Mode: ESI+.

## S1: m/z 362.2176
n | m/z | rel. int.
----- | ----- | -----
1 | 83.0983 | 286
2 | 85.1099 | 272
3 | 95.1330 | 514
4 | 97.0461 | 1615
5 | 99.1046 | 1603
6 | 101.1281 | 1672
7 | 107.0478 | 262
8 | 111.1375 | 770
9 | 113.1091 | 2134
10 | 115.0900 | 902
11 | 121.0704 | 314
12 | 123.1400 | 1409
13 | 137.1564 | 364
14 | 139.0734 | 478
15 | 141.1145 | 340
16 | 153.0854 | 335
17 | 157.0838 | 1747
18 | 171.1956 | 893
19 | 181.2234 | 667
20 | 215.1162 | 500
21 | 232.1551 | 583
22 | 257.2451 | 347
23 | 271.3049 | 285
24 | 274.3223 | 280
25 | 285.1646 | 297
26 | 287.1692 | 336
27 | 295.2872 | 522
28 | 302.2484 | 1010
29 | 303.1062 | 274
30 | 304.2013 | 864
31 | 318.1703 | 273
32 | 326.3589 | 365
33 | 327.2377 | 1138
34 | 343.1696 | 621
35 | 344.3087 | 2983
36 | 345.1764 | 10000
Composition C17H32NO7+; not identified further. A better scan would help confirm this. RT 174 s.

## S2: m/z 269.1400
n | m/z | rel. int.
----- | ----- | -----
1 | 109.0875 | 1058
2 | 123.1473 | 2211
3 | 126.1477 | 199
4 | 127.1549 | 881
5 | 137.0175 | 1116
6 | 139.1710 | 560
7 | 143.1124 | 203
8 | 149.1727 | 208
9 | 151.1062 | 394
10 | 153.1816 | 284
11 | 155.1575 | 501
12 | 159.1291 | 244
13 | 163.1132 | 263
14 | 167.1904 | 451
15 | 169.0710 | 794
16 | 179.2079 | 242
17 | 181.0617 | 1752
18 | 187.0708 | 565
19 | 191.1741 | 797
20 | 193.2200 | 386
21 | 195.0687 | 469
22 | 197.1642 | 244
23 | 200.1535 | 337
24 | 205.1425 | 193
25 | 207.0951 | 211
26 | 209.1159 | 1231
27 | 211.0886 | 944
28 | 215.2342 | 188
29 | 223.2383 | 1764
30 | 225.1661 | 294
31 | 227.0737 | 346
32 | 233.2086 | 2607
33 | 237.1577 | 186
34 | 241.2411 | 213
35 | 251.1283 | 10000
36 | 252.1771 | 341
Tentative formulas, best first: C15H17N4O+ (18% of fragment height). RT 176 s.

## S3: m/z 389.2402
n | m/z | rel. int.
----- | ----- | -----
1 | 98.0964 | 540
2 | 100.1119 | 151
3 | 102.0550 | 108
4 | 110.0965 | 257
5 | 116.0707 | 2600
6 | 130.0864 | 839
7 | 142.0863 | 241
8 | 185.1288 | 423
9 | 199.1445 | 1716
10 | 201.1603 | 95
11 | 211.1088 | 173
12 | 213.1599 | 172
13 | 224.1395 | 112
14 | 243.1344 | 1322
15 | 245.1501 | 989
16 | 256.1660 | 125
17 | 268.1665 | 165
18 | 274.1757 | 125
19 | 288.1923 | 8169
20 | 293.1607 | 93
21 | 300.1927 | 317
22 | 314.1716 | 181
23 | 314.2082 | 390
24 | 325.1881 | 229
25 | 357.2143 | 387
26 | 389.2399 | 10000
Low-mass fragments fit 130.0864 C6H12NO2+, 116.0707 C5H10NO2+, 98.0964 C6H12N+. RT 178 s.

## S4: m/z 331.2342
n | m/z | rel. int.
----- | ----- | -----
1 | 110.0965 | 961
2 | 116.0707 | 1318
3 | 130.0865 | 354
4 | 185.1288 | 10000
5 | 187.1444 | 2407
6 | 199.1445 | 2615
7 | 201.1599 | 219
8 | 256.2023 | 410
Tentative formulas, best first: C15H31N4O4+ (100% of fragment height). Low-mass fragments fit 116.0707 C5H10NO2+, 110.0965 C7H12N+. RT 181 s.

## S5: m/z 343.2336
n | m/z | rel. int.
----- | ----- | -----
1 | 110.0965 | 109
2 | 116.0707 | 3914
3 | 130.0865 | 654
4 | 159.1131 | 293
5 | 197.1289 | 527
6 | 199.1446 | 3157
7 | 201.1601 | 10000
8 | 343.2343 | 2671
Tentative formulas, best first: C16H31N4O4+ (100% of fragment height). The first would be C16H30N4O4 as [M+H]+. Under C16H31N4O4+: fragments: 201.1601 C10H21N2O2+, 199.1446 C10H19N2O2+, 197.1289 C10H17N2O2+, 130.0865 C6H12NO2+, 116.0707 C5H10NO2+. RT 182 s.

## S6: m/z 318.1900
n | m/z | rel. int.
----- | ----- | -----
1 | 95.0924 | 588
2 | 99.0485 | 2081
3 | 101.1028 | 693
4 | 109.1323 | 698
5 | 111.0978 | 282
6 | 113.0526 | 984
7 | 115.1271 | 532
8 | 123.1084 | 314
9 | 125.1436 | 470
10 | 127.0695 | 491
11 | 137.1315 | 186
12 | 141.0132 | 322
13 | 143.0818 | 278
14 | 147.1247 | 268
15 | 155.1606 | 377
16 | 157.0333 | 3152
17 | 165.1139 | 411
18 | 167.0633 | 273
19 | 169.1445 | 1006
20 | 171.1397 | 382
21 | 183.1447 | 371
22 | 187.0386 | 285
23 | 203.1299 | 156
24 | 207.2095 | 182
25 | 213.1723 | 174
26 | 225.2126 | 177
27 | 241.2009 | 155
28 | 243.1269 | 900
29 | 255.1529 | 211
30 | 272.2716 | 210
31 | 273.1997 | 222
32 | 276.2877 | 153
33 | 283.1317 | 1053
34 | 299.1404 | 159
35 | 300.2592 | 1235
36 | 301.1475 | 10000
Composition C15H28NO6+; not identified further. A better scan would help confirm this. Much of the strong signal is not assigned to this ion. RT 184 s.

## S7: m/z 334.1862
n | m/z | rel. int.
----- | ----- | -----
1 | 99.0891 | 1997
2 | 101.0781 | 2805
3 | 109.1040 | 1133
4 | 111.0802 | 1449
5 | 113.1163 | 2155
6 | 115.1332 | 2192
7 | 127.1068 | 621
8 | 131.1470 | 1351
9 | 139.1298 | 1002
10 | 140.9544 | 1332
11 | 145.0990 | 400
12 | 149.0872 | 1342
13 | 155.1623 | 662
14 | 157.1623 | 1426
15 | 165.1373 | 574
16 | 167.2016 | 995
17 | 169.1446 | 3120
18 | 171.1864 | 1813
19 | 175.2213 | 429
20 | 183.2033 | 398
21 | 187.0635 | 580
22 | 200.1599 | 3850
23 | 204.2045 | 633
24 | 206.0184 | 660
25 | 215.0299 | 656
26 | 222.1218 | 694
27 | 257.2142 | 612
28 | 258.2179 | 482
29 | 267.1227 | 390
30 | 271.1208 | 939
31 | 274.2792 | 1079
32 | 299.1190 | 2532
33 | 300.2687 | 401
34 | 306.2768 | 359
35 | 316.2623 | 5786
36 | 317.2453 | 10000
Tentative composition C15H28NO7+. A better scan would help confirm this. Much of the strong signal is not assigned to this ion. RT 186 s.

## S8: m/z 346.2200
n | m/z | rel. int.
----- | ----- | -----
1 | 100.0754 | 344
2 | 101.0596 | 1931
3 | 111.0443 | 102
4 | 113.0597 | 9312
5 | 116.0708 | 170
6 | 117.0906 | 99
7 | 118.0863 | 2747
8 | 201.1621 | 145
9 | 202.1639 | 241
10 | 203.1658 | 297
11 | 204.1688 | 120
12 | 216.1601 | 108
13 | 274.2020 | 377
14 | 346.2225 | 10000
Tentative formulas, best first: C15H33NNaO6+ (87% of fragment height). Low-mass fragments fit 118.0863 C5H12NO2+, 113.0597 C6H9O2+, 101.0596 C5H9O2+. RT 187 s.

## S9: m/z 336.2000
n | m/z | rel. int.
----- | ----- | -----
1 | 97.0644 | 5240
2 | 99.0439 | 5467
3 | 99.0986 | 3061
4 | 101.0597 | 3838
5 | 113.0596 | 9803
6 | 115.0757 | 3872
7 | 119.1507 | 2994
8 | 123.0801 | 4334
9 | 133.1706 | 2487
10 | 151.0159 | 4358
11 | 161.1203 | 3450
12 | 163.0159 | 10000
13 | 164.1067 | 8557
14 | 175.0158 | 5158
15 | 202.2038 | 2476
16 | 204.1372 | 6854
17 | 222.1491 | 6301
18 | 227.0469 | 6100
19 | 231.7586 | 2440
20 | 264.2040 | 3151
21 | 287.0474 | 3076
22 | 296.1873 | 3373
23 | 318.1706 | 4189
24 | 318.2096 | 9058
Tentative composition C15H30NO7+. Another ion of the same compound would help confirm this. RT 188 s.

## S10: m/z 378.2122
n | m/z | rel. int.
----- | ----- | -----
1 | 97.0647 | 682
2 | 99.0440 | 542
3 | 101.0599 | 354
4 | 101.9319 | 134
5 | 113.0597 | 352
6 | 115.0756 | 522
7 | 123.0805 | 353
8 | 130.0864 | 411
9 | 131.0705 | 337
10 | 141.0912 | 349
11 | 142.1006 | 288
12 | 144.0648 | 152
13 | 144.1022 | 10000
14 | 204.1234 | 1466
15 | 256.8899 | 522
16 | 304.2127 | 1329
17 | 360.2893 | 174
Tentative formulas, best first: C17H32NO8+ (82% of fragment height). Under C17H32NO8+: peaks explained: 304.2127 C15H30NO5+, 204.1234 C9H18NO4+, 115.0756 C6H11O2+, 99.0440 C5H7O2+, 97.0647 C6H9O+. Mass differences fit C2H2O3 to 304.2127. RT 189 s.

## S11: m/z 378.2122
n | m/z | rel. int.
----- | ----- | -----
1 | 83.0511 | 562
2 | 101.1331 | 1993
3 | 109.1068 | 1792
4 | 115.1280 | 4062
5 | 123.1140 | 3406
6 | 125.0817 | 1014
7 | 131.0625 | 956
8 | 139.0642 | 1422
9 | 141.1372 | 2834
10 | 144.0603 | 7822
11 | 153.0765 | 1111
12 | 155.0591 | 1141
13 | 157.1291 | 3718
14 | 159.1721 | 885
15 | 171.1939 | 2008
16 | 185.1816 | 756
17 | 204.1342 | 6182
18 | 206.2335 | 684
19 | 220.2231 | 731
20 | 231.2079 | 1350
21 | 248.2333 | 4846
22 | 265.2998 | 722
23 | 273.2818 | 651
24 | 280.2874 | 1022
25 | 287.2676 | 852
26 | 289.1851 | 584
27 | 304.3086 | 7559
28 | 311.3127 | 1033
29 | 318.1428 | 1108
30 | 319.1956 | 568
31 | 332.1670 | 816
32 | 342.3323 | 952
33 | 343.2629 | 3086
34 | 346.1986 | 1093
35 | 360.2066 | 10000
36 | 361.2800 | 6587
Low-mass fragments fit 125.0817 C5H9N4+, 101.1331 C7H17+. RT 190 s.

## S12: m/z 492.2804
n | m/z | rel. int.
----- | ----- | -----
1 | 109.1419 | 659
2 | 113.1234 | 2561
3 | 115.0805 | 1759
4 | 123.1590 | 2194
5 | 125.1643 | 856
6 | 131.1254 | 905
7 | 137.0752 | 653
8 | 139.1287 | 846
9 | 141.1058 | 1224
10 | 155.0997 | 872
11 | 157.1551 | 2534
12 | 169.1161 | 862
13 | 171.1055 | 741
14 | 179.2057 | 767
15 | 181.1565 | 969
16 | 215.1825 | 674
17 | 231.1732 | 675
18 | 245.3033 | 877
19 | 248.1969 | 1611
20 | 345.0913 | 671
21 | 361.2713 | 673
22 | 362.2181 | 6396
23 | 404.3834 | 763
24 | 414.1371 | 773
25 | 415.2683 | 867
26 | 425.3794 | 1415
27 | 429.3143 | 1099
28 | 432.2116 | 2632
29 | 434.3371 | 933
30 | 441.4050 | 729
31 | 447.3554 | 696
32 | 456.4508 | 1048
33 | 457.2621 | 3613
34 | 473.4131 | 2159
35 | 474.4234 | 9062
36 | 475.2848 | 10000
Tentative composition C23H42NO10+. A better scan would help confirm this. Much of the strong signal is not assigned to this ion. RT 191 s.

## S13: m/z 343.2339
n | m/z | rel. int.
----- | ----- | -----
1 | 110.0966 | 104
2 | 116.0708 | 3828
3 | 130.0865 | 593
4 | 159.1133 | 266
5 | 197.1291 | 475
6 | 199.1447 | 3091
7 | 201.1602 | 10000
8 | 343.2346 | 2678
Tentative formulas, best first: C16H31N4O4+ (100% of fragment height). The first would be C16H30N4O4 as [M+H]+. Under C16H31N4O4+: fragment formulas: 201.1602 C10H21N2O2+, 199.1447 C10H19N2O2+, 197.1291 C10H17N2O2+, 130.0865 C6H12NO2+, 116.0708 C5H10NO2+. RT 193 s.

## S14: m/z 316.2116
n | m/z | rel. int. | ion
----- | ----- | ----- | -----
1 | 113.0598 | 1179 | C6H9O2+
2 | 146.1179 | 4519 | C7H16NO2+ (C9H14O3 lost)
3 | 193.1220 | 54 | 
4 | 221.1168 | 72 | 
5 | 316.2126 | 10000 | C16H30NO5+ (precursor)
Tentative composition C16H30NO5+. Estimated probability 0.64. RT 194 s.

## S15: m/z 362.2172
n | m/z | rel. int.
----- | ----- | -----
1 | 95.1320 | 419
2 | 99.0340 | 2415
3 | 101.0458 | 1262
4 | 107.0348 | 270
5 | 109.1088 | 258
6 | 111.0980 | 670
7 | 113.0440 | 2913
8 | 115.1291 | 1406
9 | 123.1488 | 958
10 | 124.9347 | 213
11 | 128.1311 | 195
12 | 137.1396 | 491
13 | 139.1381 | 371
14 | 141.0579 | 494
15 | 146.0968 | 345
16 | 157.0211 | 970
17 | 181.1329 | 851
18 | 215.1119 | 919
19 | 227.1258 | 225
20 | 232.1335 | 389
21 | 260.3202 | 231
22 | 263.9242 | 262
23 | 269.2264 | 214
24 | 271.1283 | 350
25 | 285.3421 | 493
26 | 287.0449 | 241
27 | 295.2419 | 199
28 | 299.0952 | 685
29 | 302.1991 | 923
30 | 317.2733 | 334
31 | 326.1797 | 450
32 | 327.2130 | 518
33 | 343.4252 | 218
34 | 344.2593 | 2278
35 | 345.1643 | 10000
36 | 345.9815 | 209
Composition C17H32NO7+; not identified further. A better scan would help confirm this. Much of the strong signal is not assigned to this ion. RT 195 s.

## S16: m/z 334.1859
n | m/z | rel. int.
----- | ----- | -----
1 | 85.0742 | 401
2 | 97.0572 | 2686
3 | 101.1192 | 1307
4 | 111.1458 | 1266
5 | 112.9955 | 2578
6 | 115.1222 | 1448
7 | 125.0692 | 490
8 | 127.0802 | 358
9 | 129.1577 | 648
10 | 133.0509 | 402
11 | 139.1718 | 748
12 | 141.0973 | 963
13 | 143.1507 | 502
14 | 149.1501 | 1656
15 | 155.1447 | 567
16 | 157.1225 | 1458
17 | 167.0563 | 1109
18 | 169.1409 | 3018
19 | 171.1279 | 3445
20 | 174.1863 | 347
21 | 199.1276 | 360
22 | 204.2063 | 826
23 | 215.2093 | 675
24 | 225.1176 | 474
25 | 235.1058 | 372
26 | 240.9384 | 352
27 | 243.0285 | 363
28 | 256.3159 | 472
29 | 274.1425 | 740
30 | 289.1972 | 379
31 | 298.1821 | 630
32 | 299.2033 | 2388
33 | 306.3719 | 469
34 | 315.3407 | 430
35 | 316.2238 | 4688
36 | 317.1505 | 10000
Low-mass fragments fit 167.0563 C6H7N4O2+, 157.1225 C9H17O2+. RT 197 s.

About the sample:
Species: Homo sapiens
Mass spectrometer: LTQ Orbitrap Velos
Sample metadata: method: lipidomics LC-MS/MS positive mode, LTQ Orbitrap Velos; extract: chloroform/methanol lipid phase (MPLEx); time: 24 h; treatment: Ebola virus infection; material: hepatocarcinoma cell line cells
Study: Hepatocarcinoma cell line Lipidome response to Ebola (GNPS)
